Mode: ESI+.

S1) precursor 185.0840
84.961 (4), 123.082 (12, C8H11O+ (loss of CH2O3)), 125.063 (14), 126.059 (5), 135.950 (4), 138.077 (4), 153.057 (50, C8H9O3+ (loss of CH4O)), 154.064 (25), 155.073 (8, C8H11O3+ (loss of CH2O)), 167.111 (6), 169.090 (9), 169.130 (4), 170.060 (8), 185.084 (100, C9H13O4+ precursor)
Likely formula C9H12O4 ([M+H]+, ion C9H13O4+). This scan alone may not settle the call. RT = 127 s.
Candidates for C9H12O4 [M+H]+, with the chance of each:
  3,4,5-Trimethoxyphenol, COc1cc(O)cc(OC)c1OC (8%)
  2,4,5-trimethoxyphenol, COc1cc(OC)c(OC)cc1O (7%)
  methyl 1,4-dioxaspiro[4.4]non-8-ene-9-carboxylate, COC(=O)C1=CCCC12OCCO2 (5%)
  not listed (80%)

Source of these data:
Species: Homo sapiens
Acquired on: maXis
Preparation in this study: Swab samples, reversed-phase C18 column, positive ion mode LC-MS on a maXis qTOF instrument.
Material: skin swab, head
Method: C18 column, positive mode, maXis
Project: Surferbiome Morocco
Tags: surferbiome, americangut
Accession: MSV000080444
